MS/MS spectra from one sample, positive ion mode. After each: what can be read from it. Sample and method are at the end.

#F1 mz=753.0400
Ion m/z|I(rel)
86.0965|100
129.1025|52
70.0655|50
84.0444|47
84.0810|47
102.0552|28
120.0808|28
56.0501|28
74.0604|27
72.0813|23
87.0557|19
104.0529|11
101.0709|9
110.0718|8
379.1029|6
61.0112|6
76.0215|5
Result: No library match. No confident formula. Retention time: 4.9 min.

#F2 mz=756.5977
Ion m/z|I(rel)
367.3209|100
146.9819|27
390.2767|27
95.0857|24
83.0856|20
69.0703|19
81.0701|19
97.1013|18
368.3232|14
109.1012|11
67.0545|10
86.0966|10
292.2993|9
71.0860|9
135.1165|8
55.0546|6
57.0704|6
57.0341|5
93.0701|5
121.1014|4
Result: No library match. No confident formula. Retention time: 9.2 min.

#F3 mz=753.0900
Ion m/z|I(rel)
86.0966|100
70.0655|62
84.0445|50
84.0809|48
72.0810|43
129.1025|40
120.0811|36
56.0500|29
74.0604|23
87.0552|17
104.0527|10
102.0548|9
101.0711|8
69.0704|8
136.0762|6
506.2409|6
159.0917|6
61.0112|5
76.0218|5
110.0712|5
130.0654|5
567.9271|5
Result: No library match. No confident formula. Retention time: 5.0 min.

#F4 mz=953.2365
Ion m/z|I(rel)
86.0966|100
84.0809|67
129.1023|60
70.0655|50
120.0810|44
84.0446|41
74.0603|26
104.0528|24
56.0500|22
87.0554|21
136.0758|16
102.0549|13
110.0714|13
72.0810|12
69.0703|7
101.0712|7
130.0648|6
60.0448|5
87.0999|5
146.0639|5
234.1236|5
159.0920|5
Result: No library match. No confident formula. Retention time: 4.7 min.

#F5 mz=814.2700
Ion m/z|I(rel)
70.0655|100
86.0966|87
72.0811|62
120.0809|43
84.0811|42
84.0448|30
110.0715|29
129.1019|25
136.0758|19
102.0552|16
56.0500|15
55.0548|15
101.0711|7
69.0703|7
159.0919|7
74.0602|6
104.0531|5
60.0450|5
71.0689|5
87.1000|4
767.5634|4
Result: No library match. No confident formula. Retention time: 5.1 min.

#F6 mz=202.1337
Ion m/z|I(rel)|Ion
202.1342|100|C12H16N3+ (precursor)
186.1028|57|C11H12N3+ (CH4 lost)
162.1028|43|C9H12N3+ (C3H4 lost)
122.0712|38|C6H8N3+ (C6H8 lost)
187.0983|25|
163.0982|23|
121.0759|19|C7H9N2+ (C5H7N lost)
161.1077|13|C10H13N2+ (C2H3N lost)
146.0717|12|C8H8N3+ (C4H8 lost)
90.9769|11|
181.0041|11|
163.0862|11|
145.0761|10|C9H9N2+ (C3H7N lost)
147.0914|7|C9H11N2+ (C3H5N lost)
187.1225|6|
111.9684|6|
162.0907|6|
95.0606|6|C5H7N2+
135.0917|5|C8H11N2+ (C4H5N lost)
176.1186|5|C10H14N3+ (C2H2 lost)
121.9661|5|
160.0872|5|C9H10N3+ (C3H6 lost)
Result: Best ion formula, uncertain: C12H16N3+. (p = 0.69). Retention time: 11.8 min.

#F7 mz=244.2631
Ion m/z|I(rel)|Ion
244.2635|100|C15H34NO+ (precursor)
62.0604|26|C2H8NO+
220.9060|16|
57.0704|15|C4H9+
71.0859|14|C5H11+
202.8952|9|
115.9639|5|
192.9106|4|
94.9938|4|
52.9227|4|
200.0175|4|
68.0339|3|
63.9145|3|
Result: C15H34NO+; most likely C15H33NO as [M+H]+. No structure assigned. (p = 0.88). Retention time: 5.2 min.
Possible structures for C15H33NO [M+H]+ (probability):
- 28% laurixamine, CCCCCCCCCCCCOCCCN
- 6% 2-(tridecan-2-ylamino)ethanol, CCCCCCCCCCCC(C)NCCO
- 66% none of these

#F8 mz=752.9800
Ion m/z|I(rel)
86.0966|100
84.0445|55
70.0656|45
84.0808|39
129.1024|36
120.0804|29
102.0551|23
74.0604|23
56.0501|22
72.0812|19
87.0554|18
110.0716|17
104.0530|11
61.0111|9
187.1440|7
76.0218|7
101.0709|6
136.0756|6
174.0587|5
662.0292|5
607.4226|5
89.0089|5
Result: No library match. No confident formula. Retention time: 4.9 min.

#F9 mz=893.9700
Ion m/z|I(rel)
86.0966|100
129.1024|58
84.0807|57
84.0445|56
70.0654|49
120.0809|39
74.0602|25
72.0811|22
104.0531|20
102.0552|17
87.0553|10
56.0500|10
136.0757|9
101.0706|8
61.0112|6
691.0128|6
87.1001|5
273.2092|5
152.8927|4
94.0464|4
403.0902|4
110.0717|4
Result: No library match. No confident formula. Retention time: 5.3 min.

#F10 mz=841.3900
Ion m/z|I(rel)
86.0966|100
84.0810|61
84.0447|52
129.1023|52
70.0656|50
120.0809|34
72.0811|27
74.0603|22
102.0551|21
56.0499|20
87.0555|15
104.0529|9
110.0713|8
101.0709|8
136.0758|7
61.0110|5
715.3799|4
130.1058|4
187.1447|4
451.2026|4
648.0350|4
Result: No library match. No confident formula. Retention time: 5.1 min.

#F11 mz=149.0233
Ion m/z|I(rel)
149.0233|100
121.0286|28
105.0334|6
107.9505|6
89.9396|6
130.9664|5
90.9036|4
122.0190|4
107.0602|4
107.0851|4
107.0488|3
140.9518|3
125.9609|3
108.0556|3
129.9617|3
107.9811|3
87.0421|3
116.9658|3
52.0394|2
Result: The ion is C8H5O3+. Retention time: 5.9 min.

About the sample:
Mass spectrometer: Q Exactive
This injection: run type: blank
Study: ABX 3D Mouse Plates 22-28
